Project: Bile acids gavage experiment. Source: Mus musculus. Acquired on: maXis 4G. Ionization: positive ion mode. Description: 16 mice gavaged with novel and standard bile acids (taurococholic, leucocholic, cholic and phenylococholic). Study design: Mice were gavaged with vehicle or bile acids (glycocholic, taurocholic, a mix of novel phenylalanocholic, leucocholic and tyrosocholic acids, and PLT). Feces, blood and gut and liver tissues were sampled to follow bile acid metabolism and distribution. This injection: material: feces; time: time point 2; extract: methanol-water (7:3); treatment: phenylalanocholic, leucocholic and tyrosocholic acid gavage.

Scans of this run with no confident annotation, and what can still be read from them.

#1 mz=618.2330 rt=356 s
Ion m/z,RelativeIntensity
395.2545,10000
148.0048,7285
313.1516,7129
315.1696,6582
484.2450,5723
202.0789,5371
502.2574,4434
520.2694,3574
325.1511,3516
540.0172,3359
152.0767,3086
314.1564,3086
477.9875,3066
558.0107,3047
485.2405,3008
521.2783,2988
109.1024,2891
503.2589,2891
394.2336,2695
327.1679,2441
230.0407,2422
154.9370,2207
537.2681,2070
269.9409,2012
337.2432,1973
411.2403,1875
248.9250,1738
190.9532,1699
Best ion formula, uncertain: C26H45NNaO10S2+. Class: Steroids and steroid derivatives.
Fragment ions: 109.1024 C8H13+; 148.0048 C2H7NNaO3S+; 190.9532 C4HNO6S+•; 337.2432 C17H37O4S+; 520.2694 C26H43NNaO6S+ loss of H2O4S; 521.2783 C25H45O9S+ loss of CNNaOS; 537.2681 C26H42NaO10+ loss of H3NS2

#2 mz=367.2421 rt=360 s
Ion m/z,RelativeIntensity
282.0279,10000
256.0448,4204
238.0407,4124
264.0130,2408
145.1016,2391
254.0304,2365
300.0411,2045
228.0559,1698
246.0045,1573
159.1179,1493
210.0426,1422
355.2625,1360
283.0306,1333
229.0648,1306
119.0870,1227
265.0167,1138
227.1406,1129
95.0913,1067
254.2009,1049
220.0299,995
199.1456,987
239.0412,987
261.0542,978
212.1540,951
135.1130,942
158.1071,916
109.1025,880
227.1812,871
Low-mass fragments fit 159.1179 C12H15+, 145.1016 C11H13+, 119.0870 C9H11+, 109.1025 C8H13+. Formula: undetermined. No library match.

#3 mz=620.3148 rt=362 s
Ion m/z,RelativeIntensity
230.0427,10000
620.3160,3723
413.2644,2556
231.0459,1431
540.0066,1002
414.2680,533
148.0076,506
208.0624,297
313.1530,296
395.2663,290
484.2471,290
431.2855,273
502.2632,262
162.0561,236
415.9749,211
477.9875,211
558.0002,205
Ranked ion formulas (unconfirmed): C29H51NO11P+ 0.12. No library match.

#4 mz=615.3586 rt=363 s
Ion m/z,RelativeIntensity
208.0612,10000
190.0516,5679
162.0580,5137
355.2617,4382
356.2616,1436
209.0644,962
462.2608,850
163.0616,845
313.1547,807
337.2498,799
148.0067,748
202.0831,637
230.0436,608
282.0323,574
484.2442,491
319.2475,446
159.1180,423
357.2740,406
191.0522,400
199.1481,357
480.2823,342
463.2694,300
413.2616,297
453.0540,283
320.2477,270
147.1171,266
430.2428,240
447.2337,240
Best ion formula, uncertain: C34H51N2O8+. Class: Steroids and steroid derivatives.
Fragment ions: 159.1180 C12H15+; 190.0516 C10H8NO3+; 208.0612 C10H10NO4+; 230.0436 C12H8NO4+; 313.1547 C18H21N2O3+; 319.2475 C17H35O5+; 337.2498 C19H33N2O3+; 356.2616 C23H34NO2+; 357.2740 C19H37N2O4+

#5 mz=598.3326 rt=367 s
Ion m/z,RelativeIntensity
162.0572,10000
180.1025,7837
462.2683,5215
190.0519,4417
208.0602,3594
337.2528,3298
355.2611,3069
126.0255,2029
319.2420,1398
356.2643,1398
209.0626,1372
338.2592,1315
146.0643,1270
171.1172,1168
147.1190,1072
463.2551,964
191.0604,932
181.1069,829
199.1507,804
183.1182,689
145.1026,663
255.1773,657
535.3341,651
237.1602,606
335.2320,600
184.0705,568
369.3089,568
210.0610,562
Low-mass fragments fit 171.1172 C13H15+, 145.1026 C11H13+. Formula: undetermined. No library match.

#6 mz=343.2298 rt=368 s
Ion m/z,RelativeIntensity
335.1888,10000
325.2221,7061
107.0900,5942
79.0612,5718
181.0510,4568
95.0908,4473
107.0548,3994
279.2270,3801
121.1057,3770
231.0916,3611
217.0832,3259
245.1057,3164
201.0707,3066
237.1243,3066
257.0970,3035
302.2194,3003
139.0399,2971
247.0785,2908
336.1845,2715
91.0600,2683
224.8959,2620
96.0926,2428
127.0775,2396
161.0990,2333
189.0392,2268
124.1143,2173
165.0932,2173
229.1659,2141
Mass differences fit H2O to 325.2221. Low-mass fragments fit 139.0399 C7H7O3+. Formula: undetermined. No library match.

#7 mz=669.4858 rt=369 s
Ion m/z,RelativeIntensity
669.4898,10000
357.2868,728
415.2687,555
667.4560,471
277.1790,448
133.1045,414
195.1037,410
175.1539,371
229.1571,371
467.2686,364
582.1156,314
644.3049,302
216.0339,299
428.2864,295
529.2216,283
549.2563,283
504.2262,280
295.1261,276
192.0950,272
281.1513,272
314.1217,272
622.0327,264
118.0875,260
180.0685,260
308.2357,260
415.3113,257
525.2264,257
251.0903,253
Best ion formula, uncertain: C36H70NaO9+. This ion alone may not settle the call.

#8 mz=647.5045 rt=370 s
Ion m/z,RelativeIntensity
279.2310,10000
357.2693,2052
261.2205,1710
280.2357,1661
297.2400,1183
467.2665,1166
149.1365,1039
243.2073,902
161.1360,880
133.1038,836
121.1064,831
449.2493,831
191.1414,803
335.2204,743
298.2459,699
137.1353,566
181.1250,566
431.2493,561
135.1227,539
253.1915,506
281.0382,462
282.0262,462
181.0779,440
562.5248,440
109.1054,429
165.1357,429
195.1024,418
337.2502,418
Best ion formula, uncertain: C36H71O9+.
Fragment ions: 195.1024 C11H15O3+; 261.2205 C18H29O+; 279.2310 C18H31O2+; 335.2204 C20H31O4+
Structure candidates for C36H70O9 [M+H]+, most likely first: O=C(O)CCCCCCCC(O)C(O)CCCCCCCCOC(=O)CCCCCCCC(O)C(O)CCCCCCCCO 0.22; other 0.78

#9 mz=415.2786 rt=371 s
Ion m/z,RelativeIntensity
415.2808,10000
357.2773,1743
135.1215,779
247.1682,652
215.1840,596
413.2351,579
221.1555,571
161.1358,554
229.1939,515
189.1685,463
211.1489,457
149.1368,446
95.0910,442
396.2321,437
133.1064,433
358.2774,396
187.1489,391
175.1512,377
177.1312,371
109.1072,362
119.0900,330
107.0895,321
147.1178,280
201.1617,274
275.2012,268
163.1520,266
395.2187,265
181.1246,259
[M+Na]+ of C24H40O4; probably ChenoDeoxyCholic acid, CC(CCC(=O)O)C1CCC2C3C(O)CC4CC(O)CCC4(C)C3CCC12C or a near isomer.

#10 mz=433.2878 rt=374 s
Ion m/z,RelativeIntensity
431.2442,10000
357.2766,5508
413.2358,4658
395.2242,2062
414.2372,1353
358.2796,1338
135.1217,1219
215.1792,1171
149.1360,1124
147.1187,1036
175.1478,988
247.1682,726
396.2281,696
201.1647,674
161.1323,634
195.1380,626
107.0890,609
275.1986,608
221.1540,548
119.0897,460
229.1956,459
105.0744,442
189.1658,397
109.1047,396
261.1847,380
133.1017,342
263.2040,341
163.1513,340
The ion is C24H42NaO5+. This ion alone may not settle the call. Much of the strong signal is not assigned to this ion.

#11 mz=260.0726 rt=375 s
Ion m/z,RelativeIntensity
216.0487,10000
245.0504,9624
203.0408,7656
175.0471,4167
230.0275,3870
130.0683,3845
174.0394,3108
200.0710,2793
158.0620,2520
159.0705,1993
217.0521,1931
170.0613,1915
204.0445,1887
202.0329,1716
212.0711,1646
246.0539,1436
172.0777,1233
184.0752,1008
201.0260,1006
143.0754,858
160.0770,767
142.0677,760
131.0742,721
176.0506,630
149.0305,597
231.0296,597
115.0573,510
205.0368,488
Likely formula C14H13NO2S ([M+H]+, ion C14H14NO2S+).
Fragment ions: 160.0770 C10H10NO+ loss of C4H4OS; 170.0613 C11H8NO+ loss of C3H6OS; 184.0752 C12H10NO+ loss of C2H4OS; 200.0710 C12H10NO2+ loss of C2H4S; 201.0260 C11H7NOS+•; 202.0329 C11H8NOS+ loss of C3H6O; 203.0408 C11H9NOS+•; 212.0711 C13H10NO2+ loss of CH4S; 216.0487 C12H10NOS+ loss of C2H4O; 230.0275 C12H8NO2S+ loss of C2H6; 245.0504 C13H11NO2S+•

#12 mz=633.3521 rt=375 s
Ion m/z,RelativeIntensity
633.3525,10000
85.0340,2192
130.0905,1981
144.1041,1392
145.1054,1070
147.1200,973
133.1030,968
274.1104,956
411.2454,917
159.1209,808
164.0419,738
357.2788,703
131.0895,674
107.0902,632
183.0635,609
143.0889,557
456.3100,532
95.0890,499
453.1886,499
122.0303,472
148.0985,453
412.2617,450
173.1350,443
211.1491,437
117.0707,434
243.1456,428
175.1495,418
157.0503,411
Low-mass fragments fit 117.0707 C9H9+. Formula: undetermined. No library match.

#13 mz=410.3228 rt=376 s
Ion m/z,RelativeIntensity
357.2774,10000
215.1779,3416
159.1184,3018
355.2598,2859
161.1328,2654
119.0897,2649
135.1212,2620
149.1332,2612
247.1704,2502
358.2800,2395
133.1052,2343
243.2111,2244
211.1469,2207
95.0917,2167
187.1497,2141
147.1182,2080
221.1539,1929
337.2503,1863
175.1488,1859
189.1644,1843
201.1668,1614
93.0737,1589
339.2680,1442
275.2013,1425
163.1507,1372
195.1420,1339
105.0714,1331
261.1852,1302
The ion is C24H44NO4+.

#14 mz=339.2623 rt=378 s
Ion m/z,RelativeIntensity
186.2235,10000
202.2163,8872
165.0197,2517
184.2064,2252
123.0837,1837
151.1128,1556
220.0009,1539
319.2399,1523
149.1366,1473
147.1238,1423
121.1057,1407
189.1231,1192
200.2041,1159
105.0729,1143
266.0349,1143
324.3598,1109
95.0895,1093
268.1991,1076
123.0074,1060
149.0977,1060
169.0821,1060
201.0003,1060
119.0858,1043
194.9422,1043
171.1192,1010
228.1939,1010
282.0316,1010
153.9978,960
Best ion formula, uncertain: C19H35N2O3+. Much of the strong signal is not assigned to this ion.

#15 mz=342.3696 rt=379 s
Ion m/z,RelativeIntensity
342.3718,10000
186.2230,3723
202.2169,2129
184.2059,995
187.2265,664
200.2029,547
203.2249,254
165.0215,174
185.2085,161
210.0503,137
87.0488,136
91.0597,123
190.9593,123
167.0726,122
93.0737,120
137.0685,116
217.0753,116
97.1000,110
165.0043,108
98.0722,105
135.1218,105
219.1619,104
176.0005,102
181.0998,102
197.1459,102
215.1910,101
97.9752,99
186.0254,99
Best ion formula, uncertain: C22H48NO+. This scan alone may not settle the call.
Fragment ions: 184.2059 C12H26N+; 186.2230 C12H28N+; 202.2169 C12H28NO+; 342.3718 C22H48NO+ precursor
